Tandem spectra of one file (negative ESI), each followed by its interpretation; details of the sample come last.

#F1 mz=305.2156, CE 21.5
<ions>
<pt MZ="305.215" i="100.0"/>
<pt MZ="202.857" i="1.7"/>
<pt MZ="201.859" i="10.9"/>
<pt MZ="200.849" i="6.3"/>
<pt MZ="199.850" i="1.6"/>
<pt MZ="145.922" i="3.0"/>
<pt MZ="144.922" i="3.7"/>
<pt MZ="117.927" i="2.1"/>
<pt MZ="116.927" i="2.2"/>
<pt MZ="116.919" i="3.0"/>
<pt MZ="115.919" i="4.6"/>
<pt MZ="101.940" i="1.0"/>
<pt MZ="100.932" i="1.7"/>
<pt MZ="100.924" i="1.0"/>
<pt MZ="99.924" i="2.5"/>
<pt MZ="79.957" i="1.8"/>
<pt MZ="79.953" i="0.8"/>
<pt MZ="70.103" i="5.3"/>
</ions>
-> Ion formula probably C16H33O3S-. The spectrum may be mixed. It comes off at 116 s.

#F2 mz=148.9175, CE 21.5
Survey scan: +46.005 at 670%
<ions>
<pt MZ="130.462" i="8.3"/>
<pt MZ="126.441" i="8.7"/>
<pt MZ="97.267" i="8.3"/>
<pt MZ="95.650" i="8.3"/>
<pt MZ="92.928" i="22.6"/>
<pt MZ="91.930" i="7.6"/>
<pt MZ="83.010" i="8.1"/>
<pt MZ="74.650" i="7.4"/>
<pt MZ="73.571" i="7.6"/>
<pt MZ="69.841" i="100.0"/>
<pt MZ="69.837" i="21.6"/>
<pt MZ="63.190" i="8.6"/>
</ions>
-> Likely inorganic or metal-containing ion. This scan alone may not settle the call. Estimated probability 0.78. It comes off at 116 s.

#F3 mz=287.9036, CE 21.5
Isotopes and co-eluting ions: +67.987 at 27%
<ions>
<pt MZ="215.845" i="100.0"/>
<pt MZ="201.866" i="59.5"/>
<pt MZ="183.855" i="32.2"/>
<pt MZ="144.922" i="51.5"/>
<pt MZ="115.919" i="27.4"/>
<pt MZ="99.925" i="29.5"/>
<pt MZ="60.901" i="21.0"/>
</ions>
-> Likely inorganic or metal-containing ion. Estimated probability 0.80. It comes off at 117 s.

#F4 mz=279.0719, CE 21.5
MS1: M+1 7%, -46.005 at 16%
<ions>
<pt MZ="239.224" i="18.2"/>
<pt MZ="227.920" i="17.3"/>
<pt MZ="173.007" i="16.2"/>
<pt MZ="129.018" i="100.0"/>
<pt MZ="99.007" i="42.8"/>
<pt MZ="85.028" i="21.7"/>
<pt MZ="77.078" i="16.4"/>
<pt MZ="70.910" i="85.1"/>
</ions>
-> Ion formula probably C10H15O9-. This scan alone may not settle the call. It comes off at 117 s.

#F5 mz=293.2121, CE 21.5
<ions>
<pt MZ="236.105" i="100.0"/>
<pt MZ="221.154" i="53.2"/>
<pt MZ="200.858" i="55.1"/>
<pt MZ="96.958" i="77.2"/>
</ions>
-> The ion is C18H29O3-. This scan alone may not settle the call. The spectrum may be mixed. It comes off at 119 s.

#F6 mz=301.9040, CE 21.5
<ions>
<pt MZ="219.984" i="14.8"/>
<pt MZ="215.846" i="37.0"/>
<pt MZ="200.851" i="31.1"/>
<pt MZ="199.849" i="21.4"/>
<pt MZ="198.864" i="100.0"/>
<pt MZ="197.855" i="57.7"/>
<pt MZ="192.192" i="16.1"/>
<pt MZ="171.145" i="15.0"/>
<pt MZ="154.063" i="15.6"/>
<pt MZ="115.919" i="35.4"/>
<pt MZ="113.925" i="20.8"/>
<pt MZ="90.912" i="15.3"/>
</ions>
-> Likely inorganic or metal-containing ion. Estimated probability 0.80. It comes off at 119 s.

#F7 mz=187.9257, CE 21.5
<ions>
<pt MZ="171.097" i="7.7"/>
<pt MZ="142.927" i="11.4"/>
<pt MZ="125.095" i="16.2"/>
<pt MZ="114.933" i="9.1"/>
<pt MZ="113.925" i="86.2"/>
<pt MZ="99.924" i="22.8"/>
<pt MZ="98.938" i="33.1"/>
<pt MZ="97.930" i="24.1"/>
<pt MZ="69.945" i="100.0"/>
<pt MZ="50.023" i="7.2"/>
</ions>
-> Likely inorganic or metal-containing ion. Estimated probability 0.80. It comes off at 119 s.

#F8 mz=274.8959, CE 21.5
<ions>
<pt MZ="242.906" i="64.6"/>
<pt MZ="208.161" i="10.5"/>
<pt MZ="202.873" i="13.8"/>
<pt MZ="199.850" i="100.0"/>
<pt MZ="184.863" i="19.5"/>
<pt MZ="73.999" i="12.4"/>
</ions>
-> Likely inorganic or metal-containing ion. Estimated probability 0.80. It comes off at 119 s.

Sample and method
Species: Solanum lycopersicum
Mass spectrometer: Thermo Q Exactive Plus Orbitrap
Preparation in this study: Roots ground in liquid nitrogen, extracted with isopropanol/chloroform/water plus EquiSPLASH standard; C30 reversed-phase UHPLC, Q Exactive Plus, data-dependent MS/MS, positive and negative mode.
Run details: strain: Moneymaker; material: roots; extract: isopropanol/chloroform/methanol lipid extraction; treatment: hypoxia (48 h waterlogging); method: C30 reversed phase, negative mode
Study: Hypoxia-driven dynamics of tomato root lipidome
